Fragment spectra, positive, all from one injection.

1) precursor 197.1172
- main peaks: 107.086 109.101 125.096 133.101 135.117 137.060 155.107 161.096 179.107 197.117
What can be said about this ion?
Tentatively Loliolide, CC1(C)CC(O)CC2(C)OC(=O)C=C12 (C11H16O3, [M+H]+). Elutes at 320 s.
Structure candidates for C11H16O3 [M+H]+, most likely first: Loliolide, CC1(C)CC(O)CC2(C)OC(=O)C=C12 0.54; 2-acetyl-4,4,6-trimethylcyclohexane-1,3-dione, CC(=O)C1C(=O)C(C)CC(C)(C)C1=O 0.03; none of these 0.43
Annotated peaks: 107.086 = C8H11+ loss of C3H6O3; 109.101 = C8H13+ loss of C3H4O3; 125.096 = C8H13O+ loss of C3H4O2; 133.101 = C10H13+ loss of CH2O2 + H2O; 135.117 = C10H15+ loss of CH2O3; 137.060 = C8H9O2+ loss of C3H8O; 155.107 = C9H15O2+ loss of C2H2O; 161.096 = C11H13O+ loss of 2 H2O; 179.107 = C11H15O2+ loss of H2O; 197.117 = precursor

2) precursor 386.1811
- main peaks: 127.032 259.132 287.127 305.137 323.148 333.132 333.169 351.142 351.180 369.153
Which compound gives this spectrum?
Likely formula C18H24O8 ([M+NH4]+, ion C18H28NO8+). Elutes at 332 s.

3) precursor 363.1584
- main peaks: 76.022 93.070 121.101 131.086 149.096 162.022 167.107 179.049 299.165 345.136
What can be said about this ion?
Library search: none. Formula candidates: C15H27N2O6S+ 0.16. Fragments with one fitting formula: 167.107 C10H15O2+, 149.096 C10H13O+, 131.086 C10H11+, 93.070 C7H9+. Elutes at 316 s.

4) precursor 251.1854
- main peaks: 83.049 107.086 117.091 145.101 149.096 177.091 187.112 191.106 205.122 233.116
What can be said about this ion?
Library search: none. Formula: undetermined. Fragments with one fitting formula: 117.091 C6H13O2+. Elutes at 287 s.

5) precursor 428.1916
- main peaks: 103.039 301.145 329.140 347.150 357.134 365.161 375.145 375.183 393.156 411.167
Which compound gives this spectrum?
Likely formula C20H26O9 ([M+NH4]+, ion C20H30NO9+). Elutes at 315 s.

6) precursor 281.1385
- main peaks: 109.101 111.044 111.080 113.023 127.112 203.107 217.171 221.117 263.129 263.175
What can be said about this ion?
Likely formula C15H20O5 ([M+H]+, ion C15H21O5+). Elutes at 312 s.
Annotated peaks: 109.101 = C8H13+; 111.044 = C6H7O2+; 111.080 = C7H11O+; 113.023 = C5H5O3+; 127.112 = C8H15O+; 203.107 = C13H15O2+ loss of C2H6O3; 221.117 = C13H17O3+ loss of C2H4O2

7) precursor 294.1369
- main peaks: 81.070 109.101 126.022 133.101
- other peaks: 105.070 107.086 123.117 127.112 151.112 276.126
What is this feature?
A weak lead: FA 10:1;O amide of taurine, C12H23NO5S, [M+H]+. Elutes at 329 s.
Annotated peaks: 81.070 = C6H9+; 105.070 = C8H9+; 107.086 = C8H11+; 109.101 = C8H13+; 123.117 = C9H15+; 126.022 = C2H8NO3S+; 127.112 = C8H15O+; 133.101 = C10H13+; 151.112 = C10H15O+; 276.126 = C12H22NO4S+ loss of H2O

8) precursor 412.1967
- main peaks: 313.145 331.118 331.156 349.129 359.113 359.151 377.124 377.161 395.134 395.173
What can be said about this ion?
Likely formula C20H26O8 ([M+NH4]+, ion C20H30NO8+). Elutes at 275 s.

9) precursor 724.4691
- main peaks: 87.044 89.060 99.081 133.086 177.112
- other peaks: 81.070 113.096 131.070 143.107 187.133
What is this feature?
Likely formula C32H66O16 ([M+NH4]+, ion C32H70NO16+). Class: Organooxygen compounds. Elutes at 348 s.
Annotated peaks: 81.070 = C6H9+; 87.044 = C4H7O2+; 89.060 = C4H9O2+; 99.081 = C6H11O+; 131.070 = C6H11O3+; 133.086 = C6H13O3+; 143.107 = C8H15O2+; 177.112 = C8H17O4+; 187.133 = C10H19O3+

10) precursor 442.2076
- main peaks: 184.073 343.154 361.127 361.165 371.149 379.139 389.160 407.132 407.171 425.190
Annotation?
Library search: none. Formula candidates: C21H32NO9+ 0.62. If C21H32NO9+: assigned ions: 407.171 C21H27O8+, 389.160 C21H25O7+, 379.139 C19H23O8+, 371.149 C21H23O6+, 361.165 C20H25O6+, 361.127 C19H21O7+, 343.154 C20H23O5+. Mass differences fit H2O + NH3 to 407.171. Elutes at 319 s.

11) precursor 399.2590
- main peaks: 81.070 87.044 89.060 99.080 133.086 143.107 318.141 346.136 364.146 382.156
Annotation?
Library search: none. Formula: undetermined. Fragments with one fitting formula: 143.107 C8H15O2+, 133.086 C6H13O3+, 99.080 C6H11O+, 89.060 C4H9O2+, 87.044 C4H7O2+, 81.070 C6H9+. Elutes at 289 s.

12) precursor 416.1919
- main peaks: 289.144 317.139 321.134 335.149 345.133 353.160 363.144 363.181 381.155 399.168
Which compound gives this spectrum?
Likely formula C19H26O9 ([M+NH4]+, ion C19H30NO9+). Elutes at 310 s.
Annotated peaks: 289.144 = C17H21O4+; 317.139 = C18H21O5+ loss of CH9NO4; 321.134 = C17H21O6+ loss of C2H9NO3; 335.149 = C18H23O6+ loss of CH7NO3; 345.133 = C19H21O6+ loss of H9NO3; 353.160 = C18H25O7+ loss of CH5NO2; 363.144 = C19H23O7+ loss of 2 H2O + NH3; 381.155 = C19H25O8+ loss of H2O + NH3

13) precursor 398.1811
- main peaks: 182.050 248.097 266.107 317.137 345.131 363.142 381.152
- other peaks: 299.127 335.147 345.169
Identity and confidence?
Composition C19H28NO8+; not identified further. This scan alone may not settle the call. Much of the strong signal is not assigned to this ion. Elutes at 306 s.

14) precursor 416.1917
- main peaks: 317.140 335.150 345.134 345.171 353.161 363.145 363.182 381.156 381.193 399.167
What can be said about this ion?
Likely formula C19H26O9 ([M+NH4]+, ion C19H30NO9+). Elutes at 327 s.
Annotated peaks: 345.134 = C19H21O6+ loss of H9NO3; 363.145 = C19H23O7+ loss of 2 H2O + NH3; 381.156 = C19H25O8+ loss of H2O + NH3

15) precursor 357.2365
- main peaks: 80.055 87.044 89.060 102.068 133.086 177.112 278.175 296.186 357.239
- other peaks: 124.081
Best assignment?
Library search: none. Formula: undetermined. Fragments with one fitting formula: 133.086 C6H13O3+, 89.060 C4H9O2+, 87.044 C4H7O2+. Elutes at 290 s.

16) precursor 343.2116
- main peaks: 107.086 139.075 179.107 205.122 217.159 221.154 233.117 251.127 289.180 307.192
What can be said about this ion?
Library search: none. Formula candidates: C18H31O6+ 0.84. If C18H31O6+: main product ions: 289.180 C18H25O3+, 221.154 C14H21O2+, 217.159 C15H21O+, 179.107 C11H15O2+, 139.075 C8H11O2+, 107.086 C8H11+. Mass differences fit 2 H2O to 307.192, 3 H2O to 289.180. Elutes at 342 s.

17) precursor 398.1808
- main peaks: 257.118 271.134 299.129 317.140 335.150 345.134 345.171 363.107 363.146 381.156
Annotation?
Likely formula C19H24O8 ([M+NH4]+, ion C19H28NO8+). Elutes at 281 s.

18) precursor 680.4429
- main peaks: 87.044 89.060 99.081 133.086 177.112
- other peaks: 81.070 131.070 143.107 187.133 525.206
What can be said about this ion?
[M+NH4]+ of C30H62O15; a weak lead is OCCOCCOCCOCCOCCOCCOCCCCOCCOCCOCCOCCOCCOCCOCCO or something close to it. Class: Organooxygen compounds. Elutes at 346 s.
Structure candidates for C30H62O15 [M+NH4]+, most likely first: CCOCCOCCOCCOCCOCCOCCOCCOCCOCCOCCOCCOCCOCCOCCO 0.30; OCCOCCOCCOCCOCCOCCOCCCCOCCOCCOCCOCCOCCOCCOCCO 0.17; none of these 0.53
Annotated peaks: 81.070 = C6H9+; 87.044 = C4H7O2+; 89.060 = C4H9O2+; 99.081 = C6H11O+; 131.070 = C6H11O3+; 133.086 = C6H13O3+; 143.107 = C8H15O2+; 177.112 = C8H17O4+; 187.133 = C10H19O3+

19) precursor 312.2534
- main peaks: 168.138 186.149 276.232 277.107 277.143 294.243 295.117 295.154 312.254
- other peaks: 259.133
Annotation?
Likely formula C18H33NO3 ([M+H]+, ion C18H34NO3+). Elutes at 298 s.
Annotated peaks: 168.138 = C10H18NO+; 186.149 = C10H20NO2+; 276.232 = C18H30NO+ loss of 2 H2O; 294.243 = C18H32NO2+ loss of H2O; 312.254 = precursor

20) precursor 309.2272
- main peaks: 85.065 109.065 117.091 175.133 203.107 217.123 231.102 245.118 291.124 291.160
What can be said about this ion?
Tentative composition C15H33O6+. Elutes at 329 s.
Structure candidates for C15H32O6 [M+H]+, most likely first: PPG (5), CC(O)COC(C)COC(C)COC(C)COC(C)CO 0.19; CC(O)COC(C)COCC(C)OCC(C)OCC(C)O 0.03; none of these 0.78
Annotated peaks: 85.065 = C5H9O+; 109.065 = C7H9O+; 117.091 = C6H13O2+; 175.133 = C9H19O3+

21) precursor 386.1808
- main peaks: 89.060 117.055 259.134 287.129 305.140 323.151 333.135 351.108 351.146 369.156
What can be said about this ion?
Likely formula C18H24O8 ([M+NH4]+, ion C18H28NO8+). Elutes at 277 s.

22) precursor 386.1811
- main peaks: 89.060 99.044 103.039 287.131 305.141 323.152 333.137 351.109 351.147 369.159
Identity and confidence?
Composition C18H28NO8+; not identified further. This scan alone may not settle the call. Elutes at 271 s.

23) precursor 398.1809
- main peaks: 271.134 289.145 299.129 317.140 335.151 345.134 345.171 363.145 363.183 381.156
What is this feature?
Likely formula C19H24O8 ([M+NH4]+, ion C19H28NO8+). Elutes at 318 s.

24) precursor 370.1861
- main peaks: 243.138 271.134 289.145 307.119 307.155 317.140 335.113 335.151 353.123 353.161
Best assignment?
Likely formula C18H24O7 ([M+NH4]+, ion C18H28NO7+). Elutes at 307 s.

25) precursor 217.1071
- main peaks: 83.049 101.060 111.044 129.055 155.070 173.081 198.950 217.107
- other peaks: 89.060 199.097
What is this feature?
Tentatively Lactone G (AA-DEG), O=C1CCCCC(=O)OCCOCCO1 (C10H16O5, [M+H]+). Elutes at 278 s.
Structure candidates for C10H16O5 [M+H]+, most likely first: Lactone G (AA-DEG), O=C1CCCCC(=O)OCCOCCO1 0.52; none of these 0.48
Annotated peaks: 83.049 = C5H7O+; 89.060 = C4H9O2+; 101.060 = C5H9O2+; 111.044 = C6H7O2+; 129.055 = C6H9O3+ loss of C4H8O2; 155.070 = C8H11O3+ loss of C2H6O2; 173.081 = C8H13O4+ loss of C2H4O; 199.097 = C10H15O4+ loss of H2O; 217.107 = precursor

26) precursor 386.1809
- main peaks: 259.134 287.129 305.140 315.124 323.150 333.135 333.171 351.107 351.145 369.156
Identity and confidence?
Likely formula C18H24O8 ([M+NH4]+, ion C18H28NO8+). Elutes at 284 s.

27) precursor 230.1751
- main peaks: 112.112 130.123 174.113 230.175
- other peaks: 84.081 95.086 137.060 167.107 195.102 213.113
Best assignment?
[M+H]+ of C12H23NO3, probably Icaridin, CCC(C)OC(=O)N1CCCCC1CCO. Class: Piperidines. Elutes at 277 s.
Structure candidates for C12H23NO3 [M+H]+, most likely first: Icaridin, CCC(C)OC(=O)N1CCCCC1CCO 0.81; none of these 0.19
Annotated peaks: 112.112 = C7H14N+; 130.123 = C7H16NO+ from *N1CCCCC1CCO; 174.113 = C8H16NO3+ from *OC(=O)N1CCCCC1CCO; 230.175 = precursor

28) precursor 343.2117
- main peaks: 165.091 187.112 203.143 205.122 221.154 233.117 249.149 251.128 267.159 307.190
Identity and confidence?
Tentative composition C18H31O6+. Elutes at 348 s.
Annotated peaks: 165.091 = C10H13O2+; 187.112 = C13H15O+; 221.154 = C14H21O2+; 249.149 = C15H21O3+ loss of C3H10O3; 267.159 = C15H23O4+ loss of C3H8O2; 307.190 = C18H27O4+ loss of 2 H2O

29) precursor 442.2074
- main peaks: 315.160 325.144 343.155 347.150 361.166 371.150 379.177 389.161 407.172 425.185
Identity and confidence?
Likely formula C21H28O9 ([M+NH4]+, ion C21H32NO9+). Elutes at 350 s.

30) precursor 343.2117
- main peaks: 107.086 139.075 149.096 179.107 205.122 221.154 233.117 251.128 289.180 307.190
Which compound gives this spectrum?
Likely formula C18H30O6 ([M+H]+, ion C18H31O6+). Elutes at 330 s.
Annotated peaks: 107.086 = C8H11+; 139.075 = C8H11O2+; 149.096 = C10H13O+; 179.107 = C11H15O2+; 221.154 = C14H21O2+; 289.180 = C18H25O3+ loss of 3 H2O; 307.190 = C18H27O4+ loss of 2 H2O

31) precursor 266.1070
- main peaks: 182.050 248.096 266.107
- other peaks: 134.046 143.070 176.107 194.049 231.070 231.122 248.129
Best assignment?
[M+H]+ of C11H15N5OS, probably CSc1nc(NCC=C(C)CO)c2[nH]cnc2n1. Class: Imidazopyrimidines. Elutes at 286 s.
Structure candidates for C11H15N5OS [M+H]+, most likely first: CSc1nc(NCC=C(C)CO)c2[nH]cnc2n1 0.79; none of these 0.21
Annotated peaks: 182.050 = C6H8N5S+ from *Nc1nc(SC)nc2nc[nH]c12; 231.070 = C11H11N4S+ loss of H2O + NH3; 248.096 = C11H14N5S+ loss of H2O; 266.107 = precursor

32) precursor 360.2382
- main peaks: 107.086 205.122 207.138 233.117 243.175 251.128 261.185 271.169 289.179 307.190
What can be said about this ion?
Likely formula C18H30O6 ([M+NH4]+, ion C18H34NO6+). Elutes at 322 s.
Annotated peaks: 107.086 = C8H11+; 243.175 = C17H23O+; 261.185 = C17H25O2+ loss of CH9NO4; 271.169 = C18H23O2+ loss of H11NO4; 289.179 = C18H25O3+ loss of H9NO3; 307.190 = C18H27O4+ loss of 2 H2O + NH3

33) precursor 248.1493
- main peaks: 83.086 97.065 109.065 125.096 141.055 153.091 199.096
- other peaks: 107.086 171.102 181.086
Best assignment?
Likely formula C11H18O5 ([M+NH4]+, ion C11H22NO5+). Elutes at 287 s.
Annotated peaks: 83.086 = C6H11+; 97.065 = C6H9O+; 107.086 = C8H11+; 109.065 = C7H9O+; 125.096 = C8H13O+; 153.091 = C9H13O2+ loss of C2H9NO3; 171.102 = C9H15O3+ loss of C2H7NO2; 181.086 = C10H13O3+ loss of CH9NO2; 199.096 = C10H15O4+ loss of CH7NO

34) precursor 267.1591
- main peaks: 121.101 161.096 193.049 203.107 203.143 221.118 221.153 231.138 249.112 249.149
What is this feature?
Composition C15H23O4+; not identified further. Elutes at 344 s.
Annotated peaks: 161.096 = C11H13O+; 203.107 = C13H15O2+ loss of C2H8O2; 203.143 = C14H19O+ loss of CH2O2 + H2O; 221.118 = C13H17O3+ loss of C2H6O; 221.153 = C14H21O2+ loss of CH2O2; 231.138 = C15H19O2+ loss of 2 H2O; 249.149 = C15H21O3+ loss of H2O

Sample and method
Source given for the study: environmental samples
Instrument: Q Exactive
Study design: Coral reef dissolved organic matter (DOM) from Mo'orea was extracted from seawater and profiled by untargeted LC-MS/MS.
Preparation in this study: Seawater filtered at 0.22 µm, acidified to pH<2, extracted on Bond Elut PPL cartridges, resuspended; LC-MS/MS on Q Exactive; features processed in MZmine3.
Setting: coral reef, Mo'orea
Material: seawater DOM (PPL extract)
Method: Q Exactive LC-MS/MS, PPL extract
Project: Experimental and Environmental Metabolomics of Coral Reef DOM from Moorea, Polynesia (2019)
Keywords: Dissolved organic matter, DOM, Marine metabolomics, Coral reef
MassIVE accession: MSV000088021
